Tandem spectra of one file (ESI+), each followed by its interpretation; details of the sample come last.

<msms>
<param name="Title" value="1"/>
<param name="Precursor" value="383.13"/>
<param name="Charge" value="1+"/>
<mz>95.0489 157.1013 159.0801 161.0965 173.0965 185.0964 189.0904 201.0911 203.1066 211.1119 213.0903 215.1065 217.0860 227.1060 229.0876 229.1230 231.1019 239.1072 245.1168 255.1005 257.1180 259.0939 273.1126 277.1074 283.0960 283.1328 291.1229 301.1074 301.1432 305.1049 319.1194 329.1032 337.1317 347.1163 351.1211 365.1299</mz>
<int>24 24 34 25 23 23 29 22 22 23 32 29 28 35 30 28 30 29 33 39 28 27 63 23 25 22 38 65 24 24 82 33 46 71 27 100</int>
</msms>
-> Likely calcium adduct ion: CaC18H28O4Cl+. Confidence 0.62. Observed at 3.2 min.

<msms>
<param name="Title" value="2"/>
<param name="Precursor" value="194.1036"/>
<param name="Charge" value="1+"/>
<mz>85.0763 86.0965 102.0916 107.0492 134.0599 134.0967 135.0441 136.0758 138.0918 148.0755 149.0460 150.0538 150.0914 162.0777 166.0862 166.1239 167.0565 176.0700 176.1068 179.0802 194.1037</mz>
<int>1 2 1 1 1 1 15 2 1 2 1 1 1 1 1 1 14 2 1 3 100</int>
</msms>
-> Likely siloxane background ion. Confidence 0.95. Observed at 3.2 min.

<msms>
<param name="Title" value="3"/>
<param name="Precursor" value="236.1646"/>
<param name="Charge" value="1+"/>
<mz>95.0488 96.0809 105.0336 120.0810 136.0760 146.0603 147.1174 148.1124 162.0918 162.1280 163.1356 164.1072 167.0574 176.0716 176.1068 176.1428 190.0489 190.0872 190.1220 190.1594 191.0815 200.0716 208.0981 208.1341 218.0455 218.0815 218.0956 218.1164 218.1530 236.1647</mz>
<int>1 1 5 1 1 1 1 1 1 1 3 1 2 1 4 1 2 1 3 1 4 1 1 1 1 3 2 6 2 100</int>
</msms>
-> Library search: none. No confident formula. Fragments with one fitting formula: 164.1072 C10H14NO+, 162.1280 C11H16N+, 148.1124 C10H14N+, 147.1174 C11H15+, 136.0760 C8H10NO+, 120.0810 C8H10N+, 96.0809 C6H10N+. Observed at 3.3 min.

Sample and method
Source given for the study: environmental samples
Instrument: Q Exactive
Preparation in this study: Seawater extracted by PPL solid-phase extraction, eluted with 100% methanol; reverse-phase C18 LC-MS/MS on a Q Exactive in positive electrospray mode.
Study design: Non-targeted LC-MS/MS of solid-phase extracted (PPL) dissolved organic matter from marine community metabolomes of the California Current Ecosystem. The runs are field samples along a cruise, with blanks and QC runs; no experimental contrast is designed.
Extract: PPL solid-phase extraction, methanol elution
Material: seawater dissolved organic matter
Latitude and longitude as deposited: 34.85 N, 121.53 W
Method: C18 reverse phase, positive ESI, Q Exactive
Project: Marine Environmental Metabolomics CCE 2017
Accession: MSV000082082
